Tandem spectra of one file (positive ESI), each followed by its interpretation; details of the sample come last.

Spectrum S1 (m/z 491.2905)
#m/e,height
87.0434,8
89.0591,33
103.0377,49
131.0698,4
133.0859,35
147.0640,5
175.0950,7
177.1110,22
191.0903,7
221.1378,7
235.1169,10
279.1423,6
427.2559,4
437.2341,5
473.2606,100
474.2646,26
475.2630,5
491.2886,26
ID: Best ion formula, uncertain: C28H44O5P+. This spectrum alone may not be enough to confirm it. RT 165 s.

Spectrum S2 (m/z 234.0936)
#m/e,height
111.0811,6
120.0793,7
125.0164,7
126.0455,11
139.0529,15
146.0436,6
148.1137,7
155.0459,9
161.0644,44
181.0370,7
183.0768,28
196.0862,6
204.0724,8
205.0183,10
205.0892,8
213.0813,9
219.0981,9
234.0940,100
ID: Formula: undetermined. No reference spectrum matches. RT 157 s.

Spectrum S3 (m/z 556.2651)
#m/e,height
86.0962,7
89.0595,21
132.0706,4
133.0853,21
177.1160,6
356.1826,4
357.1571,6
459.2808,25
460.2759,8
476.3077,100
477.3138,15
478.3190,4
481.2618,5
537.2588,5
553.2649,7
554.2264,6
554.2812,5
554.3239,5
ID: Best ion formula, uncertain: C20H46NO14S+. This spectrum alone may not be enough to confirm it. RT 151 s.

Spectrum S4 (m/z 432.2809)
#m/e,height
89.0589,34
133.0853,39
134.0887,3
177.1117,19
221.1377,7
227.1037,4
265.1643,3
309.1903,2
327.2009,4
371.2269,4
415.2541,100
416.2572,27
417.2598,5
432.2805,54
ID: Likely Nonaethylene glycol, OCCOCCOCCOCCOCCOCCOCCOCCOCCO (C18H38O10, [M+NH4]+). Class: Organooxygen compounds. (p = 0.87). RT 155 s.
Ranked candidates for C18H38O10 [M+NH4]+: Nonaethylene glycol, OCCOCCOCCOCCOCCOCCOCCOCCOCCO (0.87) | not listed (0.13)
Annotated peaks: m/z 89.0589 C4H9O2+ (piece *CCOCCO) | m/z 133.0853 C6H13O3+ (piece *CCOCCOCCO) | m/z 221.1377 C10H21O5+ (piece *CCOCCOCCOCCOCCO) | m/z 371.2269 C16H35O9+ (piece *OCCOCCOCCOCCOCCOCCOCCOCCO) | m/z 415.2541 C18H39O10+ | m/z 432.2805 C18H42NO10+ precursor

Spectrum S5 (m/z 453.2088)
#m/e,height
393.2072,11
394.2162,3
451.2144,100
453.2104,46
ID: Composition C18H38KO10+; not identified further. Another ion of the same compound would help confirm this. Some main peaks are unassigned, so the spectrum may be mixed. RT 156 s.

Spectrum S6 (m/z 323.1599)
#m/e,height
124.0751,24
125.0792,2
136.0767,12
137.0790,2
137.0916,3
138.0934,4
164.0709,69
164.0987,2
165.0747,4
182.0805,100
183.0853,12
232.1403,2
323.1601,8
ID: Best ion formula, uncertain: C16H23N2O5+. (p = 0.51). RT 165 s.
Annotated peaks: m/z 124.0751 C7H10NO+ | m/z 164.0709 C9H10NO2+ | m/z 182.0805 C9H12NO3+ | m/z 323.1601 C16H23N2O5+ precursor

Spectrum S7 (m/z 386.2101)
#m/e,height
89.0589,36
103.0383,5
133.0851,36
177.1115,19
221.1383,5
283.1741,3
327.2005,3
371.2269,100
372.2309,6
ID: Likely magnesium adduct ion: MgC13H34N2O9+. A better scan would help confirm this. (p = 0.65). RT 149 s.

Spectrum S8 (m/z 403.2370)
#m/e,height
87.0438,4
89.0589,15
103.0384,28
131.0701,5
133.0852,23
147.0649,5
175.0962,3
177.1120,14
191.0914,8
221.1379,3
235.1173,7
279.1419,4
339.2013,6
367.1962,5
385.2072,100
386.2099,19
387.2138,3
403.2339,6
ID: Likely magnesium adduct ion: MgC14H36N4O6Na+. (p = 0.73). RT 151 s.

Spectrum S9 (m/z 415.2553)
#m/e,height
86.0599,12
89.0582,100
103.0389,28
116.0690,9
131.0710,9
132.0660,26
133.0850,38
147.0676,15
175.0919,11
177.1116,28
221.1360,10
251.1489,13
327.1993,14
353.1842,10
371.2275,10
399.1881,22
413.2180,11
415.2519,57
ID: Composition C18H39O10+; not identified further. RT 153 s.

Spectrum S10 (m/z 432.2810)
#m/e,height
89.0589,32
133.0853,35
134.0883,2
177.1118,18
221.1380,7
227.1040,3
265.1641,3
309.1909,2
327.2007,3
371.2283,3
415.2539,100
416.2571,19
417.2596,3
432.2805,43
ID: Likely Nonaethylene glycol, OCCOCCOCCOCCOCCOCCOCCOCCOCCO (C18H38O10, [M+NH4]+). (p = 0.87). RT 156 s.
Ranked candidates for C18H38O10 [M+NH4]+: Nonaethylene glycol, OCCOCCOCCOCCOCCOCCOCCOCCOCCO (0.87) | not listed (0.13)
Annotated peaks: m/z 89.0589 C4H9O2+ (piece *CCOCCO) | m/z 133.0853 C6H13O3+ (piece *CCOCCOCCO) | m/z 221.1380 C10H21O5+ (piece *CCOCCOCCOCCOCCO) | m/z 415.2539 C18H39O10+ | m/z 432.2805 C18H42NO10+ precursor

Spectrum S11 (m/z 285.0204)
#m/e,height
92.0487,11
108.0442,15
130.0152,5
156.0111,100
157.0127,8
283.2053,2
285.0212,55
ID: Likely Sulfachloropyridazine, Nc1ccc(S(=O)(=O)Nc2ccc(Cl)nn2)cc1 (C10H9ClN4O2S, [M+H]+). Class: Benzene and substituted derivatives. (p = 0.90). RT 165 s.
Ranked candidates for C10H9ClN4O2S [M+H]+: Sulfachloropyridazine, Nc1ccc(S(=O)(=O)Nc2ccc(Cl)nn2)cc1 (0.90) | Sulfaclozine, Nc1ccc(S(=O)(=O)Nc2cncc(Cl)n2)cc1 (0.04) | not listed (0.06)
Annotated peaks: m/z 92.0487 C6H6N+ (piece *c1ccc(N)cc1) | m/z 108.0442 C6H6NO+ | m/z 156.0111 C6H6NO2S+ (piece *S(=O)(=O)c1ccc(N)cc1) | m/z 285.0212 C10H10ClN4O2S+ precursor

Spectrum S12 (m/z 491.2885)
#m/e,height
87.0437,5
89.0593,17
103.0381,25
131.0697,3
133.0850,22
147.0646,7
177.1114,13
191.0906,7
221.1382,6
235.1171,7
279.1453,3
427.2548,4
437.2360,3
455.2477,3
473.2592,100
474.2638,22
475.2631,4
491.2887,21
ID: Best ion formula, uncertain: C28H44O5P+. This spectrum alone may not be enough to confirm it. RT 163 s.

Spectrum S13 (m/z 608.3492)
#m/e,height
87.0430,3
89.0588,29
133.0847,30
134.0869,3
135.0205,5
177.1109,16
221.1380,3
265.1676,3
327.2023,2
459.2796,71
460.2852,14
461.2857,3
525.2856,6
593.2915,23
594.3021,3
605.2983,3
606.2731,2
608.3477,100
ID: C25H54NO15+; most likely C25H50O15 as [M+NH4]+. No structure assigned. Class: Organooxygen compounds. A better scan would help confirm this. (p = 0.87). RT 158 s.
Ranked candidates for C25H50O15 [M+NH4]+: OCCOCCOCCOCCOCCOCCOCCOCCOCCOCCOC1OCC(O)C(O)C1O (in silico) (0.10) | OCCOCCOCCOCCOCCOCCOCCOCCOCCOCCOC1OC(CO)C(O)C1O (in silico) (0.04) | O=C(O)OCCOCCOCCOCCOCCOCCOCCOCCOCCOCCOCCOCCO (0.03) | not listed (0.83)
Annotated peaks: m/z 87.0430 C4H7O2+ | m/z 89.0588 C4H9O2+ | m/z 133.0847 C6H13O3+ | m/z 221.1380 C10H21O5+ | m/z 459.2796 C20H43O11+ | m/z 608.3477 C25H54NO15+ precursor

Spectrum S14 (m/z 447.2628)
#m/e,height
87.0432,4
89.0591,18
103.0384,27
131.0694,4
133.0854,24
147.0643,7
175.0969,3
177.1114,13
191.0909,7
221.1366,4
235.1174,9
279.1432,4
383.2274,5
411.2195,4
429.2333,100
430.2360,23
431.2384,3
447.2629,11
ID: Small ions: 103.0384 C4H7O3+, 89.0591 C4H9O2+. Commonly read as 89.0591 (polyethylene glycol unit), though other structures fit. Formula: undetermined. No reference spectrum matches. RT 157 s.

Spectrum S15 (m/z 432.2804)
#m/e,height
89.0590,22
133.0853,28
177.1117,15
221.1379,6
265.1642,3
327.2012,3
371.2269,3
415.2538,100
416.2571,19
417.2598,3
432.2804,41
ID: Likely Nonaethylene glycol, OCCOCCOCCOCCOCCOCCOCCOCCOCCO (C18H38O10, [M+NH4]+). Class: Organooxygen compounds. (p = 0.87). RT 154 s.
Ranked candidates for C18H38O10 [M+NH4]+: Nonaethylene glycol, OCCOCCOCCOCCOCCOCCOCCOCCOCCO (0.87) | not listed (0.13)
Annotated peaks: m/z 89.0590 C4H9O2+ (piece *CCOCCO) | m/z 133.0853 C6H13O3+ (piece *CCOCCOCCO) | m/z 221.1379 C10H21O5+ (piece *CCOCCOCCOCCOCCO) | m/z 415.2538 C18H39O10+ | m/z 432.2804 C18H42NO10+ precursor

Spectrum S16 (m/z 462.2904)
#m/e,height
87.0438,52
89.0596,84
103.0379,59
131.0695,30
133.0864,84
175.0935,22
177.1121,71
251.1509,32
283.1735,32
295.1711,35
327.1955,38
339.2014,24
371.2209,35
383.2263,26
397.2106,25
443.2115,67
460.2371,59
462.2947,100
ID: Small ions: 133.0864 C6H13O3+, 103.0379 C4H7O3+, 89.0596 C4H9O2+, 87.0438 C4H7O2+. Commonly read as 133.0864 (polyethylene glycol unit), 89.0596 (polyethylene glycol unit), though other structures fit. Formula: undetermined. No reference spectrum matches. RT 159 s.

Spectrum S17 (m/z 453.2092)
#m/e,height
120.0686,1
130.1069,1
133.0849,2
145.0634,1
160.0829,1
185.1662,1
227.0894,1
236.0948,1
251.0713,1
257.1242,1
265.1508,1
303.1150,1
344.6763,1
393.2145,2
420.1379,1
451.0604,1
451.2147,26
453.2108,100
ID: Composition C18H38KO10+; not identified further. Another ion of the same compound would help confirm this. RT 155 s.

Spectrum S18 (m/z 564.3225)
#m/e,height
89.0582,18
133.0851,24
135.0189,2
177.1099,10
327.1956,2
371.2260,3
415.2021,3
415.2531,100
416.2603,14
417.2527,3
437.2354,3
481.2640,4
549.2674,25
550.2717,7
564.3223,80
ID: Best ion formula, uncertain: C27H50NO9S+. This spectrum alone may not be enough to confirm it. (p = 0.55). RT 153 s.
Annotated peaks: m/z 133.0851 C6H13O3+ | m/z 416.2603 C25H38NO2S+ | m/z 564.3223 C27H50NO9S+ precursor

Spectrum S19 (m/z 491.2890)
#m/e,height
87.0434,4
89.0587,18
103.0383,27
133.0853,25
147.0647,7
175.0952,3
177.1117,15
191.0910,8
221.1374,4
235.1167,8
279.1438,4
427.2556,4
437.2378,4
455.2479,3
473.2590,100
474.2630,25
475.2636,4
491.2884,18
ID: Best ion formula, uncertain: C28H44O5P+. This spectrum alone may not be enough to confirm it. RT 164 s.

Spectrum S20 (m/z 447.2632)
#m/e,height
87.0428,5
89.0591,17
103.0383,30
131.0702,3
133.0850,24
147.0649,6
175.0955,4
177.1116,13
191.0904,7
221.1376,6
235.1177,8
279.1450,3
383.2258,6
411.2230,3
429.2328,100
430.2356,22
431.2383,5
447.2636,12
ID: Small ions: 103.0383 C4H7O3+, 89.0591 C4H9O2+. Commonly read as 89.0591 (polyethylene glycol unit), though other structures fit. Formula: undetermined. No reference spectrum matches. RT 158 s.

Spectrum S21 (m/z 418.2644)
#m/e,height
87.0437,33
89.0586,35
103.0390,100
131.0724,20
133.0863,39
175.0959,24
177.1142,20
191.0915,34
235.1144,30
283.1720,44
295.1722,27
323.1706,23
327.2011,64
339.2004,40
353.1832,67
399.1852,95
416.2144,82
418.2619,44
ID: Precursor loses C3H9NO2 to 327.2011. Small ions: 133.0863 C6H13O3+, 103.0390 C4H7O3+, 89.0586 C4H9O2+, 87.0437 C4H7O2+. Commonly read as 133.0863 (polyethylene glycol unit), 89.0586 (polyethylene glycol unit), though other structures fit. Formula: undetermined. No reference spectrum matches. RT 152 s.

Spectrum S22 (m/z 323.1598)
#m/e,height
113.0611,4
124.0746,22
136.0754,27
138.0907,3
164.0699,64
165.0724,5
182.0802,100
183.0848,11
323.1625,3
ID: Best ion formula, uncertain: C16H23N2O5+. (p = 0.51). RT 166 s.
Annotated peaks: m/z 124.0746 C7H10NO+ | m/z 136.0754 C8H10NO+ | m/z 164.0699 C9H10NO2+ | m/z 182.0802 C9H12NO3+ | m/z 323.1625 C16H23N2O5+ precursor

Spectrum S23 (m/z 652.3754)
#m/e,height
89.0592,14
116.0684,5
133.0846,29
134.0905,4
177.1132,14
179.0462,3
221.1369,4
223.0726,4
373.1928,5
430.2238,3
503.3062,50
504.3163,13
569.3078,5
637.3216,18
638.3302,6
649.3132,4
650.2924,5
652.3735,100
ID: Best ion formula, uncertain: C27H58NO16+. A better scan would help confirm this. (p = 0.88). RT 163 s.
Annotated peaks: m/z 89.0592 C4H9O2+ | m/z 221.1369 C10H21O5+ | m/z 503.3062 C22H47O12+ | m/z 504.3163 C25H46NO9+ | m/z 652.3735 C27H58NO16+ precursor

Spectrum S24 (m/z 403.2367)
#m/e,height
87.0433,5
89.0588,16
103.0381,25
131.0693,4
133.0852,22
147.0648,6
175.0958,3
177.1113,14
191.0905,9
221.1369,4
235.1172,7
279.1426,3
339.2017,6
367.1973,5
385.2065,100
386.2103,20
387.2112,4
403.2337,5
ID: Likely magnesium adduct ion: MgC14H36N4O6Na+. (p = 0.73). RT 150 s.

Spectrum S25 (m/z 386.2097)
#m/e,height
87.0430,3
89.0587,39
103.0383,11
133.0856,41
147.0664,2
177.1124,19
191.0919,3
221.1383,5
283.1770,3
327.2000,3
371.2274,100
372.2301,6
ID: Likely magnesium adduct ion: MgC13H34N2O9+. A better scan would help confirm this. (p = 0.65). RT 151 s.

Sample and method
Species: Homo sapiens
Mass spectrometer: maXis
Study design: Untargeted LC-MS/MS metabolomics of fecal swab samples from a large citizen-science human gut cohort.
Material: feces
Extract: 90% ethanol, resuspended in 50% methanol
Data set: AmericanGut3K dataset
Keywords: Fecal
